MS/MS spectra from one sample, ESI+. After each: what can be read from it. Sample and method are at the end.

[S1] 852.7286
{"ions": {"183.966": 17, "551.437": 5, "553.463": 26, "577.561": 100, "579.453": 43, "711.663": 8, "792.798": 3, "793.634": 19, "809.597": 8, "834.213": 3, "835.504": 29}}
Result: Ion formula probably C51H98NO8+. This scan alone may not settle the call. Eluted at 67.1 min.

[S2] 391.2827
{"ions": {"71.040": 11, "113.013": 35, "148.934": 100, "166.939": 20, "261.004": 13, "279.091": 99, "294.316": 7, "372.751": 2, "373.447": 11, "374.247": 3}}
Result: Ion formula probably C24H39O4+. This scan alone may not settle the call. Much of the strong signal is not assigned to this ion. Eluted at 67.2 min.

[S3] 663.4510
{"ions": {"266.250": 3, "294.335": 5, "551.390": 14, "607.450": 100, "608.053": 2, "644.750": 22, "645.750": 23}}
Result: The ion is C42H64O4P+. This scan alone may not settle the call. Much of the strong signal is not assigned to this ion. Eluted at 67.2 min.

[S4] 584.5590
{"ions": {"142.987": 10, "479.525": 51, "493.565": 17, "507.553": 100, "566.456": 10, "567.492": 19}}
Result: Ion formula probably C36H74NO4+. This scan alone may not settle the call. Eluted at 67.3 min.

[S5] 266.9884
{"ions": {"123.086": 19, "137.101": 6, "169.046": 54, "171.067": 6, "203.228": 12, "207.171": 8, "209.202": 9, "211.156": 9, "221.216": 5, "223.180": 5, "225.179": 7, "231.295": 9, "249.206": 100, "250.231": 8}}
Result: Likely inorganic or metal-containing ion. This scan alone may not settle the call. Confidence 0.78. Eluted at 67.3 min.

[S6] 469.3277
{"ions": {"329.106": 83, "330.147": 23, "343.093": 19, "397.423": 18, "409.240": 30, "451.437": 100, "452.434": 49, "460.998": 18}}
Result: The ion is C28H46NaO4+. This scan alone may not settle the call. Eluted at 67.4 min.

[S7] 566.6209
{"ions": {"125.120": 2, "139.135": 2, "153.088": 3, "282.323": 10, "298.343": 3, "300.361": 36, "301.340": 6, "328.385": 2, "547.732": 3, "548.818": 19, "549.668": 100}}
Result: Ion formula probably C38H80NO+. This scan alone may not settle the call. Much of the strong signal is not assigned to this ion. Eluted at 67.5 min.

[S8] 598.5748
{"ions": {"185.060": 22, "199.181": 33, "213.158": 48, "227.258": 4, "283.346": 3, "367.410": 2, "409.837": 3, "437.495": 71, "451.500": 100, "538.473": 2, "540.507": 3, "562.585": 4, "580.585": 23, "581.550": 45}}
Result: Ion formula probably C37H76NO4+. Eluted at 67.5 min.

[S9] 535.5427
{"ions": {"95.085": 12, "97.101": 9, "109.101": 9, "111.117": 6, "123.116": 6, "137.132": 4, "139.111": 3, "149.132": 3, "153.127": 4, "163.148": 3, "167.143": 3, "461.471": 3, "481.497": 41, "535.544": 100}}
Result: Likely inorganic or metal-containing ion. This scan alone may not settle the call. Confidence 0.78. Eluted at 67.5 min.

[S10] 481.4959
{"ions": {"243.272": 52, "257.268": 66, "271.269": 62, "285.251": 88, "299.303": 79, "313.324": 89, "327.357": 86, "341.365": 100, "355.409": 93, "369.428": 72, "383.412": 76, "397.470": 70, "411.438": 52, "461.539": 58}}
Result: Ion formula probably C32H65O2+. This scan alone may not settle the call. Much of the strong signal is not assigned to this ion. Eluted at 67.5 min.

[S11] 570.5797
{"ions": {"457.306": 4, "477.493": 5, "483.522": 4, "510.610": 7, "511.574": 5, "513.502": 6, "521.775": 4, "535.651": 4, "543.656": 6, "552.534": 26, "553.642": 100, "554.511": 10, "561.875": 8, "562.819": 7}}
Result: Ion formula probably C36H76NO3+. This scan alone may not settle the call. Eluted at 67.5 min.

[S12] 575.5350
{"ions": {"93.069": [6, "C7H9+"], "95.085": [25, "C7H11+"], "97.101": [15, "C7H13+"], "107.085": [7, "C8H11+"], "109.101": [23, "C8H13+"], "111.117": [11, "C8H15+"], "121.101": [20, "C9H13+"], "123.116": [10, "C9H15+"], "135.117": [17, "C10H15+"], "137.132": [6, "C10H17+"], "149.132": [13, "C11H17+"], "192.132": 5, "535.226": 7, "575.536": [100, "C36H72NaO3+ (precursor)"]}}
Result: Ion formula probably C36H72NaO3+. This ion alone may not settle the call. Confidence 0.70. Eluted at 67.5 min.

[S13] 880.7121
{"ions": {"184.049": 100, "185.035": [4, "C8H10O3P+"], "581.667": 3, "607.684": 4, "697.765": 6, "739.811": 11, "798.902": 4, "820.779": 3, "821.739": 30, "822.891": 4, "837.836": 5, "862.381": 7, "863.065": 10, "863.876": 9}}
Result: A weak lead: PC 44:2, C52H100NO8P, [M+H-H2O]+. Confidence 0.56. Eluted at 67.7 min.

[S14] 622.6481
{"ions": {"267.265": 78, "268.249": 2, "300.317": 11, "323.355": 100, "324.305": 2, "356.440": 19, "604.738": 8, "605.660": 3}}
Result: Ion formula probably C41H84NO2+. Eluted at 67.8 min.

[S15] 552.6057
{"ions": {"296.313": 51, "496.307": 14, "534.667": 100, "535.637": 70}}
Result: Ion formula probably C37H78NO+. Eluted at 67.8 min.

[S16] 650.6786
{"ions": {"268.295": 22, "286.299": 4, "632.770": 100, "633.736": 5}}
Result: The ion is C43H88NO2+. This scan alone may not settle the call. Much of the strong signal is not assigned to this ion. Eluted at 67.8 min.

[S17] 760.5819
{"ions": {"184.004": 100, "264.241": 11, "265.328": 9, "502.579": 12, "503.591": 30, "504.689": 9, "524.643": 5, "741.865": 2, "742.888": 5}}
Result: The ion is C42H83NO8P+. This scan alone may not settle the call. Eluted at 67.8 min.

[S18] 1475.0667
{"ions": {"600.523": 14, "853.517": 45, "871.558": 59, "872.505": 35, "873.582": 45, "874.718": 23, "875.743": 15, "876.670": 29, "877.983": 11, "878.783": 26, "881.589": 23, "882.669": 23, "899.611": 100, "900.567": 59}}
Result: Ion formula probably C81H154NO17P2+. This scan alone may not settle the call. Much of the strong signal is not assigned to this ion. Eluted at 67.9 min.

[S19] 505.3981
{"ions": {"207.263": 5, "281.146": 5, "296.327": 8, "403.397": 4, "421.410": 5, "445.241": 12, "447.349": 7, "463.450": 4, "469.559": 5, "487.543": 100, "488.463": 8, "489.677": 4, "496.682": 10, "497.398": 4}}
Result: Ion formula probably C30H53N2O4+. This scan alone may not settle the call. Eluted at 68.0 min.

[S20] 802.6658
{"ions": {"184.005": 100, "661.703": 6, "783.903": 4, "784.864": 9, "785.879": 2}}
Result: Ion formula probably C46H93NO7P+. This scan alone may not settle the call. Eluted at 68.0 min.

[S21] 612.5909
{"ions": {"213.162": [6, "C16H21+"], "227.158": 50, "241.193": 5, "311.333": 13, "355.222": 2, "356.134": 2, "357.097": 4, "395.441": 3, "409.470": 9, "423.480": 100, "437.481": 17, "451.545": 3, "594.642": 8, "595.642": 15}}
Result: Ion formula probably C38H78NO4+. Confidence 0.76. Eluted at 68.0 min.

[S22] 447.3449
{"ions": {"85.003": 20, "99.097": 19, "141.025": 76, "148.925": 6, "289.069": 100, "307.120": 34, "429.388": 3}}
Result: Ion formula probably C28H47O4+. This scan alone may not settle the call. Much of the strong signal is not assigned to this ion. Eluted at 68.1 min.

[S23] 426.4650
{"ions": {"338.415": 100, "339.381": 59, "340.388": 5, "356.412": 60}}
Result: The ion is C28H60NO+. This scan alone may not settle the call. Much of the strong signal is not assigned to this ion. Eluted at 68.2 min.

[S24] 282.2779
{"ions": {"95.085": [9, "C7H11+"], "97.101": [13, "C7H13+"], "109.101": [7, "C8H13+"], "111.117": [9, "C8H15+"], "114.091": [11, "C6H12NO+"], "121.101": [8, "C9H13+"], "128.107": [9, "C7H14NO+"], "135.117": [11, "C10H15+"], "142.122": [6, "C8H16NO+"], "149.132": [10, "C11H17+"], "163.148": 7, "247.242": [36, "C18H31+ loss of H2O + NH3"], "265.252": [31, "C18H33O+ loss of NH3"], "282.279": [100, "C18H36NO+ (precursor)"]}}
Result: A weak lead: FA 18:1 amide, C18H35NO, [M+H]+. Confidence 0.61. Eluted at 68.2 min.

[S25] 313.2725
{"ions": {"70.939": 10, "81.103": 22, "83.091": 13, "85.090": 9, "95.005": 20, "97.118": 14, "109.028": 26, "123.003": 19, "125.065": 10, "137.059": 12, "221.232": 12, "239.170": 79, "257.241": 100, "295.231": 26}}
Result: Ion formula probably C19H37O3+. Eluted at 68.3 min.

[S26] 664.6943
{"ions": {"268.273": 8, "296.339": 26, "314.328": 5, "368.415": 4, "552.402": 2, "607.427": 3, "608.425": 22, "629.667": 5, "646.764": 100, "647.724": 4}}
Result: Ion formula probably C44H90NO2+. Much of the strong signal is not assigned to this ion. Eluted at 68.3 min.

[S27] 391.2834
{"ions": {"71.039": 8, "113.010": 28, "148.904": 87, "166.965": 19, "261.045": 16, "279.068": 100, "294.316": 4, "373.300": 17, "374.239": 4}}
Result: Ion formula probably C24H39O4+. This scan alone may not settle the call. Much of the strong signal is not assigned to this ion. Eluted at 68.4 min.

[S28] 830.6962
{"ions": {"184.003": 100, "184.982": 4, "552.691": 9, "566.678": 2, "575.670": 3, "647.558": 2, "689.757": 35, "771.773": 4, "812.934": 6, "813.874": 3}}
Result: Ion formula probably C48H97NO7P+. This scan alone may not settle the call. Eluted at 68.4 min.

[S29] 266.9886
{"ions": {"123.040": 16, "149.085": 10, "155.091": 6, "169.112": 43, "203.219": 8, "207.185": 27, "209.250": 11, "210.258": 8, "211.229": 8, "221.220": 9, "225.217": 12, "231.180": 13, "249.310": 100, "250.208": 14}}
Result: Likely inorganic or metal-containing ion. This scan alone may not settle the call. Confidence 0.78. Eluted at 68.5 min.

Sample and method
Organism: Homo sapiens
MS platform: LTQ Orbitrap Velos
Study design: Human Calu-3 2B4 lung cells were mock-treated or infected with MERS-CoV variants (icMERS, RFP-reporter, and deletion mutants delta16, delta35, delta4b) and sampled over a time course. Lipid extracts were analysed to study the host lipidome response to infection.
Method: lipidomics, positive mode
Treatment: MERS-CoV expressing RFP infection
Material: Calu-3 2B4 cells
Time: 24 hours
Data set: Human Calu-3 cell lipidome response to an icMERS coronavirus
